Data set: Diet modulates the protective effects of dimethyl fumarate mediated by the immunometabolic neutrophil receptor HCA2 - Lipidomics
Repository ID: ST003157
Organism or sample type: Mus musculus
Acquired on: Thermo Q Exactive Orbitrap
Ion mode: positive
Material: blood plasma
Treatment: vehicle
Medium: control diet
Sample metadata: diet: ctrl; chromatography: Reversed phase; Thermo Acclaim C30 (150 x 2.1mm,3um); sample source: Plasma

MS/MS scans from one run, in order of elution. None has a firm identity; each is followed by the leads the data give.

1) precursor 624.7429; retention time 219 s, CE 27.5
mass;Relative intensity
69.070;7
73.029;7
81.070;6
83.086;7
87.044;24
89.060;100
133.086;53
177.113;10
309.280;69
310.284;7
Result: Fragments with one fitting formula: 89.060 C4H9O2+, 87.044 C4H7O2+, 83.086 C6H11+, 81.070 C6H9+, 73.029 C3H5O2+, 69.070 C5H9+. The spectrum may be mixed.

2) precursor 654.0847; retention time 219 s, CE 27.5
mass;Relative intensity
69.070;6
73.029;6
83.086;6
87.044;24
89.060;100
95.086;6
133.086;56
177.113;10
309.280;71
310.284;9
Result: Fragments with one fitting formula: 95.086 C7H11+, 89.060 C4H9O2+, 87.044 C4H7O2+, 83.086 C6H11+, 73.029 C3H5O2+, 69.070 C5H9+.

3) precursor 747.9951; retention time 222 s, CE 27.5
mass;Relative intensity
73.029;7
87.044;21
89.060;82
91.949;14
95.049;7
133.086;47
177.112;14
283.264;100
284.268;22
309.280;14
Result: Fragments with one fitting formula: 89.060 C4H9O2+, 87.044 C4H7O2+, 73.029 C3H5O2+.

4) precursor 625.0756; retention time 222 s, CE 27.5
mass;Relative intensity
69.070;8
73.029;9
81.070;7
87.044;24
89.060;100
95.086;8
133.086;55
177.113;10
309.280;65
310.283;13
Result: Fragments with one fitting formula: 95.086 C7H11+, 89.060 C4H9O2+, 87.044 C4H7O2+, 81.070 C6H9+, 73.029 C3H5O2+, 69.070 C5H9+. The spectrum may be mixed.

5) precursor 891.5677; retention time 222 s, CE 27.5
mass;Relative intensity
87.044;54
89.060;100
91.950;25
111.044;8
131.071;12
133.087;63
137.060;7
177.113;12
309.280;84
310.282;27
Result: Fragments with one fitting formula: 89.060 C4H9O2+, 87.044 C4H7O2+.

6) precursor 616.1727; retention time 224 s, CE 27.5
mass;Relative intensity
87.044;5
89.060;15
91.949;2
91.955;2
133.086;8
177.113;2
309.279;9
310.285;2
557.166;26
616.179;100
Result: Fragments with one fitting formula: 89.060 C4H9O2+, 87.044 C4H7O2+. The spectrum may be mixed.

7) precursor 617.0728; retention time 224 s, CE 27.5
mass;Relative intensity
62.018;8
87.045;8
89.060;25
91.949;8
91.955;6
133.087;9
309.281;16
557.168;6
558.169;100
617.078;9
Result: Fragments with one fitting formula: 89.060 C4H9O2+, 87.045 C4H7O2+. The spectrum may be mixed.

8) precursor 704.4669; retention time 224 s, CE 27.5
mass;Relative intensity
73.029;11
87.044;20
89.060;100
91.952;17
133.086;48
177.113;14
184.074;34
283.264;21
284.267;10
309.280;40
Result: Fragments with one fitting formula: 89.060 C4H9O2+, 87.044 C4H7O2+, 73.029 C3H5O2+.

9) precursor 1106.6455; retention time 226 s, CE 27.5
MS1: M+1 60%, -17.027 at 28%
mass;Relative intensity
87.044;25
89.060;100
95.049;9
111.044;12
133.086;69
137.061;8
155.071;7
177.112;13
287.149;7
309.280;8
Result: Fragments with one fitting formula: 89.060 C4H9O2+, 87.044 C4H7O2+.

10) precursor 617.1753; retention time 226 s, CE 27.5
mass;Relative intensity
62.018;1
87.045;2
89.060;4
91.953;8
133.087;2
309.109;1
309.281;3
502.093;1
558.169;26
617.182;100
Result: Fragments with one fitting formula: 89.060 C4H9O2+, 87.045 C4H7O2+. The spectrum may be mixed.

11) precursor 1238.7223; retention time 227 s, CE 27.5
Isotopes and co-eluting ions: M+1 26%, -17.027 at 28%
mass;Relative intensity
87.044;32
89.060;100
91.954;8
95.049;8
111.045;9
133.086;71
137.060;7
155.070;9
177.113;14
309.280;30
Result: Fragments with one fitting formula: 89.060 C4H9O2+, 87.044 C4H7O2+.

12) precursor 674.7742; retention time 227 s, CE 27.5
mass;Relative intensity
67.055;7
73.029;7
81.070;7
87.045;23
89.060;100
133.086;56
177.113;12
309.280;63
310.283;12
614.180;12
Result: Fragments with one fitting formula: 89.060 C4H9O2+, 87.045 C4H7O2+, 81.070 C6H9+, 73.029 C3H5O2+, 67.055 C5H7+. The spectrum may be mixed.

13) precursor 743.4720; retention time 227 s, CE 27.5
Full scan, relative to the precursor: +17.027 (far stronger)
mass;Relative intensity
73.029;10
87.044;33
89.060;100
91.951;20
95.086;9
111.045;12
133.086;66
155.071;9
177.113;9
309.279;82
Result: Fragments with one fitting formula: 95.086 C7H11+, 89.060 C4H9O2+, 87.044 C4H7O2+, 73.029 C3H5O2+. Candidate ion formulas, none certain: C43H67O10+ 0.14.

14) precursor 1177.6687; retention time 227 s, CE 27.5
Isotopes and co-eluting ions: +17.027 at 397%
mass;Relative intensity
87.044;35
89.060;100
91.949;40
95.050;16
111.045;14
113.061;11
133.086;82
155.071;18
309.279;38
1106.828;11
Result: Fragments with one fitting formula: 89.060 C4H9O2+, 87.044 C4H7O2+.

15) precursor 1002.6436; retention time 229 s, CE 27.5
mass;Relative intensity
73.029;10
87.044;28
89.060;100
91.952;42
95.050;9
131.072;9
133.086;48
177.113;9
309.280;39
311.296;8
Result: Fragments with one fitting formula: 89.060 C4H9O2+, 87.044 C4H7O2+, 73.029 C3H5O2+.

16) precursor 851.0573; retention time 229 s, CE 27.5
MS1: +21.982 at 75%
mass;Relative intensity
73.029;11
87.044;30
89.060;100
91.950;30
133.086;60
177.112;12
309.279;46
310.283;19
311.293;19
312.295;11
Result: Fragments with one fitting formula: 89.060 C4H9O2+, 87.044 C4H7O2+, 73.029 C3H5O2+.

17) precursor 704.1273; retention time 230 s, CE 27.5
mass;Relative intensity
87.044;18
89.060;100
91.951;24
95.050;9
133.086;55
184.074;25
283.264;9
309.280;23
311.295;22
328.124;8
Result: Fragments with one fitting formula: 89.060 C4H9O2+, 87.044 C4H7O2+.

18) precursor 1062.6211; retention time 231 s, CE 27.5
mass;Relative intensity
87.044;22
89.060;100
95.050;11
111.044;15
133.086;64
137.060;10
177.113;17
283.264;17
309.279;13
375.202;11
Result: Fragments with one fitting formula: 89.060 C4H9O2+, 87.044 C4H7O2+.

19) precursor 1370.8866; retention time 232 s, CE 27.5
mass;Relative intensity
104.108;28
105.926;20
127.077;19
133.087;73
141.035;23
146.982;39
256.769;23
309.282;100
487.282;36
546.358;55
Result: Fragments with one fitting formula: 127.077 C7H11O2+, 104.108 C5H14NO+.

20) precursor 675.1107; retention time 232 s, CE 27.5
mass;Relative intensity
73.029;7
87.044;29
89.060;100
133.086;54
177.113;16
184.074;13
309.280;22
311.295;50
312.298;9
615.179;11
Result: Fragments with one fitting formula: 89.060 C4H9O2+, 87.044 C4H7O2+, 73.029 C3H5O2+.

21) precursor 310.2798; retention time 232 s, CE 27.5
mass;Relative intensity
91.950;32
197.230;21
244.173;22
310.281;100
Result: Best ion formula, uncertain: C20H37O2+. The selected precursor is its M+1 isotope peak.

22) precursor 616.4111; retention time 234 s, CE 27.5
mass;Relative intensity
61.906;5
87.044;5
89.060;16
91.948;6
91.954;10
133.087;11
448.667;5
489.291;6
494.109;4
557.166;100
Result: Fragments with one fitting formula: 89.060 C4H9O2+, 87.044 C4H7O2+. The spectrum may be mixed.

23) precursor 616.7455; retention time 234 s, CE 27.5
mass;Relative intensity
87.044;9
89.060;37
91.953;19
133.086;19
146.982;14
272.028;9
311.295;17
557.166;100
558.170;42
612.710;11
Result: Fragments with one fitting formula: 89.060 C4H9O2+, 87.044 C4H7O2+. The spectrum may be mixed.

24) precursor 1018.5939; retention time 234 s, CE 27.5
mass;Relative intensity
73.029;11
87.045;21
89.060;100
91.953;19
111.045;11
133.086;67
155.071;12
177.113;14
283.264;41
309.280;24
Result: Fragments with one fitting formula: 111.045 C6H7O2+, 89.060 C4H9O2+, 87.045 C4H7O2+, 73.029 C3H5O2+.

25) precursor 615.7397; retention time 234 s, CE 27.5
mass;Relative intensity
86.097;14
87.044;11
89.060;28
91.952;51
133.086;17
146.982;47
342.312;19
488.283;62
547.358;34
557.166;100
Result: Fragments with one fitting formula: 89.060 C4H9O2+, 87.044 C4H7O2+, 86.097 C5H12N+. The spectrum may be mixed.

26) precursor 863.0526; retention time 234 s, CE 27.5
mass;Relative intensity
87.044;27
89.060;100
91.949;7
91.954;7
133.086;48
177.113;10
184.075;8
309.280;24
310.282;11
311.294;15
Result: Fragments with one fitting formula: 89.060 C4H9O2+, 87.044 C4H7O2+. The spectrum may be mixed.

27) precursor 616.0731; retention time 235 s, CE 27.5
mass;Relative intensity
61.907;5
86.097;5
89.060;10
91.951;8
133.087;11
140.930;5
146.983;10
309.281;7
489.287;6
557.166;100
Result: Fragments with one fitting formula: 89.060 C4H9O2+, 86.097 C5H12N+. The spectrum may be mixed.

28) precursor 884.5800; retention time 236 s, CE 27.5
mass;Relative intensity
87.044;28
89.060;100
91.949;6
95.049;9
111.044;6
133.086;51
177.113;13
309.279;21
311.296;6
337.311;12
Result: Fragments with one fitting formula: 89.060 C4H9O2+, 87.044 C4H7O2+.

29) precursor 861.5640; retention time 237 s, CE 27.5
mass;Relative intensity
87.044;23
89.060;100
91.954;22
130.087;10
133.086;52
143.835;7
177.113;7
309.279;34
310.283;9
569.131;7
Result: Fragments with one fitting formula: 89.060 C4H9O2+, 87.044 C4H7O2+.

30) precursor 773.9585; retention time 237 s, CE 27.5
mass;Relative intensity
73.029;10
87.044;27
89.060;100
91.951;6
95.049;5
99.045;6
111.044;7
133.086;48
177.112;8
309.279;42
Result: Fragments with one fitting formula: 89.060 C4H9O2+, 87.044 C4H7O2+, 73.029 C3H5O2+. The spectrum may be mixed.

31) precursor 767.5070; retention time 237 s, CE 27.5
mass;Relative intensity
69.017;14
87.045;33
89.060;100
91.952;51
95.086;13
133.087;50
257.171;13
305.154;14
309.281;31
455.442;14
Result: Fragments with one fitting formula: 95.086 C7H11+, 89.060 C4H9O2+, 87.045 C4H7O2+.

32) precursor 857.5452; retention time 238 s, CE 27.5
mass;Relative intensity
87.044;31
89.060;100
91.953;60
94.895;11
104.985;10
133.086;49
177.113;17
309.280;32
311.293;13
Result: Fragments with one fitting formula: 89.060 C4H9O2+, 87.044 C4H7O2+.

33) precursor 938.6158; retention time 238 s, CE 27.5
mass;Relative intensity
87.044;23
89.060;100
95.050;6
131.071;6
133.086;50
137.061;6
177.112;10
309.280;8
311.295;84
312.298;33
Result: Fragments with one fitting formula: 89.060 C4H9O2+, 87.044 C4H7O2+.

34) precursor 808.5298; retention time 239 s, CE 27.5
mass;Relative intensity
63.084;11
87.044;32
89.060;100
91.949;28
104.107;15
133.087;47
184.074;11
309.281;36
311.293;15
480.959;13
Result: Fragments with one fitting formula: 104.107 C5H14NO+, 89.060 C4H9O2+, 87.044 C4H7O2+.
